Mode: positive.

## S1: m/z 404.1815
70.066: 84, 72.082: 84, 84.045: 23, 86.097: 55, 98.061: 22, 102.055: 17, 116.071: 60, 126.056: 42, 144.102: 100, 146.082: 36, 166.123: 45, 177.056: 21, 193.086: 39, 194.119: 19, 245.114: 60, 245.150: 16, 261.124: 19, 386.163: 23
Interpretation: Best ion formula, uncertain: C20H26N3O6+. (p = 0.57). Retention time: 7.6 min.
Assigned peaks: 261.124: C14H17N2O3+ | 245.150: C11H21N2O4+ | 245.114: C10H17N2O5+ | 194.119: C11H16NO2+ | 193.086: C11H13O3+ | 177.056: C10H9O3+ | 166.123: C10H16NO+ | 146.082: C6H12NO3+ | 144.102: C7H14NO2+ | 126.056: C6H8NO2+ | 116.071: C5H10NO2+ | 102.055: C4H8NO2+ | 98.061: C5H8NO+ | 86.097: C5H12N+ | 84.045: C4H6NO+ | 72.082: C4H10N+ | 70.066: C4H8N+

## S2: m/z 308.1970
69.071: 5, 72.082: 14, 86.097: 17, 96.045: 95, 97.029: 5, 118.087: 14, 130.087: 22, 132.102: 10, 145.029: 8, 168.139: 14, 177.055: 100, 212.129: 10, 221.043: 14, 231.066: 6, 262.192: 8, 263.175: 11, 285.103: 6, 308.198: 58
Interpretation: Best ion formula, uncertain: C16H26N3O3+. (p = 0.82). Retention time: 7.8 min.
Assigned peaks: 308.198: C16H26N3O3+ (precursor) | 262.192: C15H24N3O+ loss of CH2O2 | 212.129: C11H18NO3+ loss of C5H8N2 | 177.055: C10H9O3+ | 168.139: C10H18NO+ | 145.029: C9H5O2+ | 132.102: C6H14NO2+ | 130.087: C6H12NO2+ | 118.087: C5H12NO2+ | 97.029: C5H5O2+ | 96.045: C5H6NO+ | 86.097: C5H12N+ | 72.082: C4H10N+ | 69.071: C5H9+

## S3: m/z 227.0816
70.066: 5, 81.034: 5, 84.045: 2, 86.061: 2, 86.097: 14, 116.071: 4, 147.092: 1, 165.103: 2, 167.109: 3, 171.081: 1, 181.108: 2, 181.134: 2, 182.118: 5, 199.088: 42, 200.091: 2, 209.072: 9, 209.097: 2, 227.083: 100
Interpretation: Likely formula C13H10N2O2 ([M+H]+, ion C13H11N2O2+). (p = 0.82). Retention time: 7.9 min.
Assigned peaks: 227.083: C13H11N2O2+ (precursor) | 209.072: C13H9N2O+ loss of H2O | 199.088: C12H11N2O+ loss of CO | 84.045: C4H6NO+ | 81.034: C5H5O+

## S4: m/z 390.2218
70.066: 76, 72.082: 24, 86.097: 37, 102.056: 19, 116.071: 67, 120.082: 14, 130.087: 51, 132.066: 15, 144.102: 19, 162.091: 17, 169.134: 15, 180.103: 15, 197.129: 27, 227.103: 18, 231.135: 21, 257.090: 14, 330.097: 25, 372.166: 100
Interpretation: Low-mass fragments fit 169.134 C9H17N2O+, 144.102 C7H14NO2+, 132.066 C5H10NO3+, 130.087 C6H12NO2+, 120.082 C8H10N+, 116.071 C5H10NO2+, 102.056 C4H8NO2+, 86.097 C5H12N+, 72.082 C4H10N+, 70.066 C4H8N+. Retention time: 7.7 min.

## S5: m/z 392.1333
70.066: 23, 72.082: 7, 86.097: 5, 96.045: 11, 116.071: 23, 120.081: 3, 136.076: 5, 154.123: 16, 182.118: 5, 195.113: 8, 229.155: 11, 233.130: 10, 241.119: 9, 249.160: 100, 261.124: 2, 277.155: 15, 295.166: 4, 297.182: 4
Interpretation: Low-mass fragments fit 154.123 C9H16NO+, 136.076 C8H10NO+, 116.071 C5H10NO2+, 96.045 C5H6NO+, 72.082 C4H10N+, 70.066 C4H8N+. Retention time: 7.7 min.

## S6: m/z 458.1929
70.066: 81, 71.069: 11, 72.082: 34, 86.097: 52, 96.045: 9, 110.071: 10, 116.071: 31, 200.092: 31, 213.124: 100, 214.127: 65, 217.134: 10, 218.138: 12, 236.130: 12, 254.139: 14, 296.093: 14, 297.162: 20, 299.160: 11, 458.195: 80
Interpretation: Low-mass fragments fit 116.071 C5H10NO2+, 110.071 C5H8N3+, 96.045 C5H6NO+, 86.097 C5H12N+, 72.082 C4H10N+, 70.066 C4H8N+. Retention time: 7.7 min.

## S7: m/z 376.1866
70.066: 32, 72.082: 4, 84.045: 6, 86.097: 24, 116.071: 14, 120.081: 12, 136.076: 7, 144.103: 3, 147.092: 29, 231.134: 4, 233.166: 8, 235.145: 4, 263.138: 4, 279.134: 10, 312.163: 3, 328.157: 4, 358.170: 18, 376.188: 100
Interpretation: Likely formula C19H25N3O5 ([M+H]+, ion C19H26N3O5+). (p = 0.84). Retention time: 7.9 min.
Assigned peaks: 376.188: C19H26N3O5+ (precursor) | 279.134: C14H19N2O4+ loss of C5H7NO | 235.145: C13H19N2O2+ | 233.166: C14H21N2O+ | 147.092: C9H11N2+ | 144.103: C7H14NO2+ | 136.076: C8H10NO+ | 120.081: C8H10N+ | 116.071: C5H10NO2+ | 86.097: C5H12N+ | 84.045: C4H6NO+ | 72.082: C4H10N+ | 70.066: C4H8N+

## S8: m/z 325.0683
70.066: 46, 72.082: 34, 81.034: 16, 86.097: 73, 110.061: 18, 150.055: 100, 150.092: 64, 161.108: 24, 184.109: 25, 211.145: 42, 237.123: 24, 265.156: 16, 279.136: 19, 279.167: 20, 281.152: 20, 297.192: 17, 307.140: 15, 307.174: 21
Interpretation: Low-mass fragments fit 150.092 C9H12NO+, 110.061 C6H8NO+, 86.097 C5H12N+, 72.082 C4H10N+. Retention time: 7.7 min.

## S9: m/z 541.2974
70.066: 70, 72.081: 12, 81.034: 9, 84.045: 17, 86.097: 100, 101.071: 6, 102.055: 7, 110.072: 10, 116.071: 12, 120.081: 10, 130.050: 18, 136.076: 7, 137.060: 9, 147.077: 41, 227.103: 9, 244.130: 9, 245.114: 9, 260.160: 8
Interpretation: Best ion formula, uncertain: C24H41N6O8+. (p = 0.54). Retention time: 7.8 min.
Assigned peaks: 245.114: C10H17N2O5+ | 244.130: C10H18N3O4+ | 227.103: C10H15N2O4+ | 147.077: C5H11N2O3+ | 137.060: C8H9O2+ | 136.076: C8H10NO+ | 130.050: C5H8NO3+ | 120.081: C8H10N+ | 116.071: C5H10NO2+ | 110.072: C5H8N3+ | 102.055: C4H8NO2+ | 101.071: C4H9N2O+ | 86.097: C5H12N+ | 84.045: C4H6NO+ | 81.034: C5H5O+ | 72.081: C4H10N+ | 70.066: C4H8N+

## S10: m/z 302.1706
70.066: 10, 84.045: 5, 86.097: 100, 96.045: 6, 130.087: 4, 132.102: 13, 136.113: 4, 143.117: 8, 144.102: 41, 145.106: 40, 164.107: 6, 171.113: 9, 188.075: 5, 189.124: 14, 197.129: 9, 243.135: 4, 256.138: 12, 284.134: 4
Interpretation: Best ion formula, uncertain: C13H24N3O5+. This spectrum alone may not be enough to confirm it. (p = 0.57). Retention time: 7.7 min.
Assigned peaks: 243.135: C11H19N2O4+ loss of C2H5NO | 197.129: C10H17N2O2+ | 189.124: C8H17N2O3+ | 171.113: C8H15N2O2+ | 164.107: C10H14NO+ | 144.102: C7H14NO2+ | 132.102: C6H14NO2+ | 130.087: C6H12NO2+ | 96.045: C5H6NO+ | 86.097: C5H12N+ | 84.045: C4H6NO+ | 70.066: C4H8N+
Candidates for C13H23N3O5 [M+H]+, with the chance of each: Pro-Val-Ser, CC(C)C(NC(=O)C1CCCN1)C(=O)NC(CO)C(=O)O (24%) | something else (76%)

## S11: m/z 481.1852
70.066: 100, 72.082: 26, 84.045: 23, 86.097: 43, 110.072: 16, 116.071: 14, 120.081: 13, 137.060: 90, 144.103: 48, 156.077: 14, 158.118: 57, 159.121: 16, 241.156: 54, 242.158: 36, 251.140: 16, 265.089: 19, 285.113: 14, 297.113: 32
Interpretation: Low-mass fragments fit 158.118 C8H16NO2+, 156.077 C6H10N3O2+, 144.103 C7H14NO2+, 120.081 C8H10N+, 116.071 C5H10NO2+, 110.072 C5H8N3+, 86.097 C5H12N+, 84.045 C4H6NO+, 72.082 C4H10N+. Retention time: 7.8 min.

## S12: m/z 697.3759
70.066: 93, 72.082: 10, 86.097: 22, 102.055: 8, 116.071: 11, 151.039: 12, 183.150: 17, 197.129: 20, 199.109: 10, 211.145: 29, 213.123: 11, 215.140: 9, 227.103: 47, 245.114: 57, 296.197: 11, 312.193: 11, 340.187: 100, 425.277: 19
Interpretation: Low-mass fragments fit 151.039 C8H7O3+, 116.071 C5H10NO2+, 102.055 C4H8NO2+, 86.097 C5H12N+, 72.082 C4H10N+, 70.066 C4H8N+. Retention time: 7.9 min.

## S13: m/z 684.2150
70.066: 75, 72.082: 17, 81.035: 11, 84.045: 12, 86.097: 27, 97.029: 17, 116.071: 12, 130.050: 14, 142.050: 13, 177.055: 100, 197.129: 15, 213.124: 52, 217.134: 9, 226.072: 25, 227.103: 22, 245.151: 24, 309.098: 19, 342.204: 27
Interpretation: Low-mass fragments fit 142.050 C6H8NO3+, 130.050 C5H8NO3+, 116.071 C5H10NO2+, 97.029 C5H5O2+, 86.097 C5H12N+, 84.045 C4H6NO+, 72.082 C4H10N+. Retention time: 7.7 min.

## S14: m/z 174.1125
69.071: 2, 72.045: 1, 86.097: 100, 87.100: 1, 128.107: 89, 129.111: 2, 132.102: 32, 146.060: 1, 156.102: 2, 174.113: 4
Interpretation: Tentatively N-acetyl-l-leucine, CC(=O)NC(CC(C)C)C(=O)O or a related isomer (C8H15NO3, [M+H]+). Class: Carboxylic acids and derivatives. (p = 0.64). Retention time: 8.0 min.
Assigned peaks: 174.113: C8H16NO3+ (precursor) | 132.102: C6H14NO2+ loss of C2H2O | 128.107: C7H14NO+ loss of CH2O2 | 86.097: C5H12N+ loss of C3H4O3
Candidates for C8H15NO3 [M+H]+, with the chance of each: N-acetyl-l-leucine, CC(=O)NC(CC(C)C)C(=O)O (64%) | N-Acetyl-allo-isoleucine, CCC(C)C(NC(C)=O)C(=O)O (6%) | N-acetyl-d-norleucine, CCCCC(NC(C)=O)C(=O)O (6%) | something else (24%)

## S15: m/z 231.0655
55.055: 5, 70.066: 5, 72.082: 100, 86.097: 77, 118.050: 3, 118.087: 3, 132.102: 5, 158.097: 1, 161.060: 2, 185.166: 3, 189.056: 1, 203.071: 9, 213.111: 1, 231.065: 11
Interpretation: Low-mass fragments fit 86.097 C5H12N+, 72.082 C4H10N+. Retention time: 7.9 min.

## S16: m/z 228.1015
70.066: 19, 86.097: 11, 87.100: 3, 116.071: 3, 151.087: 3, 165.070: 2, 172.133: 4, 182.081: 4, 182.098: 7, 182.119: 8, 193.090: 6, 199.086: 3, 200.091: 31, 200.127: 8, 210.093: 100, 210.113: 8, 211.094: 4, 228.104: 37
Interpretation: Likely formula C14H13NO2 ([M+H]+, ion C14H14NO2+). (p = 0.78). Retention time: 7.8 min.
Assigned peaks: 228.104: C14H14NO2+ (precursor) | 210.093: C14H12NO+ loss of H2O | 182.098: C13H12N+ loss of CH2O2 | 70.066: C4H8N+

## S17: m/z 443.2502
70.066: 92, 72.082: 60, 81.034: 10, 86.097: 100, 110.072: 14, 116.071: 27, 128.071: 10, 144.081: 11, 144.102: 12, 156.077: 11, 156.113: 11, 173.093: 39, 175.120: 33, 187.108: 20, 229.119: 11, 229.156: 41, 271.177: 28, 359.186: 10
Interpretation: Likely formula C20H34N4O7 ([M+H]+, ion C20H35N4O7+). This scan alone may not settle the call. (p = 0.89). Retention time: 7.7 min.
Assigned peaks: 359.186: C19H25N3O4+• | 271.177: C12H23N4O3+ | 229.156: C11H21N2O3+ | 229.119: C10H17N2O4+ | 187.108: C8H15N2O3+ | 175.120: C6H15N4O2+ | 173.093: C7H13N2O3+ | 156.113: C7H14N3O+ | 156.077: C6H10N3O2+ | 144.102: C7H14NO2+ | 144.081: C10H10N+ | 128.071: C6H10NO2+ | 116.071: C5H10NO2+ | 110.072: C5H8N3+ | 86.097: C5H12N+ | 81.034: C5H5O+ | 72.082: C4H10N+ | 70.066: C4H8N+

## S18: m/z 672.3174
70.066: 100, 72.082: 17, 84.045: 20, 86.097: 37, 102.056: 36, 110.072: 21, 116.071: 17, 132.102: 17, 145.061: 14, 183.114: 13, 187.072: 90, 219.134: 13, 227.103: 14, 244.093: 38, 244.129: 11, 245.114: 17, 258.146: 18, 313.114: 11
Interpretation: Low-mass fragments fit 132.102 C6H14NO2+, 116.071 C5H10NO2+, 110.072 C5H8N3+, 102.056 C4H8NO2+, 86.097 C5H12N+, 84.045 C4H6NO+, 72.082 C4H10N+. Retention time: 7.9 min.

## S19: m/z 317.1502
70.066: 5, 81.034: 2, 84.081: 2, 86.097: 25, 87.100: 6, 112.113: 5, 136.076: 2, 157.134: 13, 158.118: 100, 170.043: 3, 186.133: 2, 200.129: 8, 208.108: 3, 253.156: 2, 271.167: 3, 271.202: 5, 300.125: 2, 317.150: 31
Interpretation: Best ion formula, uncertain: C17H21N2O4+. This scan alone may not settle the call. (p = 0.72). Retention time: 7.8 min.
Assigned peaks: 317.150: C17H21N2O4+ (precursor) | 158.118: C8H16NO2+ | 112.113: C7H14N+ | 86.097: C5H12N+ | 70.066: C4H8N+

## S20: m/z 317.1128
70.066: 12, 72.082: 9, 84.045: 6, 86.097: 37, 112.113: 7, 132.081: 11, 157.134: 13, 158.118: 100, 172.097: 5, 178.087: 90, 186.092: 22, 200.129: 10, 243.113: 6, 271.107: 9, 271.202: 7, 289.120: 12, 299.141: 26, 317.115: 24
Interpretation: Best ion formula, uncertain: C16H17N2O5+. Retention time: 7.9 min.

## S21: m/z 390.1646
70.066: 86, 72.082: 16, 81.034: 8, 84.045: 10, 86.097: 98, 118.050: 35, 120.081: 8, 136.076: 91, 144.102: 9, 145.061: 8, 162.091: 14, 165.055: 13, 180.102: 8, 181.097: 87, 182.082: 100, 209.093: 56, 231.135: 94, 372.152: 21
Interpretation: Best ion formula, uncertain: C19H24N3O6+. (p = 0.53). Retention time: 7.9 min.
Assigned peaks: 231.135: C10H19N2O4+ | 209.093: C10H13N2O3+ | 182.082: C9H12NO3+ | 181.097: C9H13N2O2+ | 180.102: C10H14NO2+ | 165.055: C9H9O3+ | 162.091: C10H12NO+ | 145.061: C5H9N2O3+ | 144.102: C7H14NO2+ | 136.076: C8H10NO+ | 120.081: C8H10N+ | 118.050: C4H8NO3+ | 86.097: C5H12N+ | 84.045: C4H6NO+ | 81.034: C5H5O+ | 72.082: C4H10N+ | 70.066: C4H8N+

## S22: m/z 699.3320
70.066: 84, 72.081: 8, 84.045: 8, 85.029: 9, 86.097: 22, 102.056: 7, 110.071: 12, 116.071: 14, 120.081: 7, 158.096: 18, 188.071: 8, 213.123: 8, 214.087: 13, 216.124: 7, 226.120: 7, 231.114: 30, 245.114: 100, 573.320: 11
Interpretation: Low-mass fragments fit 120.081 C8H10N+, 116.071 C5H10NO2+, 110.071 C5H8N3+, 102.056 C4H8NO2+, 86.097 C5H12N+, 85.029 C4H5O2+, 84.045 C4H6NO+, 72.081 C4H10N+, 70.066 C4H8N+. Retention time: 7.6 min.

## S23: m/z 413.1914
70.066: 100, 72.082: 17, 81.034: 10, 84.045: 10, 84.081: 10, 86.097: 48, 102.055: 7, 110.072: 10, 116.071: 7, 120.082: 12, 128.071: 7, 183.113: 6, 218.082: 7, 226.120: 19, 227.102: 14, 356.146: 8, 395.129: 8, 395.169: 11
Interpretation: Low-mass fragments fit 128.071 C6H10NO2+, 120.082 C8H10N+, 116.071 C5H10NO2+, 110.072 C5H8N3+, 102.055 C4H8NO2+, 86.097 C5H12N+, 84.081 C5H10N+, 84.045 C4H6NO+, 81.034 C5H5O+, 72.082 C4H10N+, 70.066 C4H8N+. Retention time: 7.7 min.

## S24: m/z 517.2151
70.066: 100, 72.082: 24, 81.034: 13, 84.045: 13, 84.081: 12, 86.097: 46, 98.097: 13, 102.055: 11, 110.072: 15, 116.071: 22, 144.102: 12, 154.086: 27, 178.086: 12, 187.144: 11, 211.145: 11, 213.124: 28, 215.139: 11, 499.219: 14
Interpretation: Low-mass fragments fit 144.102 C7H14NO2+, 116.071 C5H10NO2+, 110.072 C5H8N3+, 102.055 C4H8NO2+, 98.097 C6H12N+, 86.097 C5H12N+, 84.081 C5H10N+, 84.045 C4H6NO+, 81.034 C5H5O+, 72.082 C4H10N+. Retention time: 7.7 min.

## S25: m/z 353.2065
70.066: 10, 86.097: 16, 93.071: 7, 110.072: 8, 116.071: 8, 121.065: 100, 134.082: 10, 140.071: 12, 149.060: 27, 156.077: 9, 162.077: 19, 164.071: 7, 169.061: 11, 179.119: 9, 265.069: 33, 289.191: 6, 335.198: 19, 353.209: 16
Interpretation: Likely formula C18H28N2O5 ([M+H]+, ion C18H29N2O5+). (p = 0.78). Retention time: 7.8 min.
Assigned peaks: 353.209: C18H29N2O5+ (precursor) | 335.198: C18H27N2O4+ loss of H2O | 289.191: C17H25N2O2+ loss of CH2O2 + H2O | 179.119: C10H15N2O+ | 169.061: C7H9N2O3+ | 164.071: C9H10NO2+ | 162.077: C6H12NO4+ | 149.060: C9H9O2+ | 140.071: C7H10NO2+ | 134.082: C5H12NO3+ | 121.065: C8H9O+ | 116.071: C5H10NO2+ | 93.071: C7H9+ | 86.097: C5H12N+ | 70.066: C4H8N+

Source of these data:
Source given for the study: cereal vinegar sediment (food)
Instrument: Q Exactive HF-X
Preparation in this study: 100 mg sediment extracted with 80% methanol containing 2-chlorophenylalanine, bead grinding, ultrasonication, centrifugation, 0.22 um filtration. Vanquish UHPLC, HSS T3 column, Q Exactive HF-X, positive mode, DDA HCD.
Run details: extract: 80% methanol; method: positive mode, HSS T3, Q Exactive HF-X; material: cereal vinegar sediment
Dataset: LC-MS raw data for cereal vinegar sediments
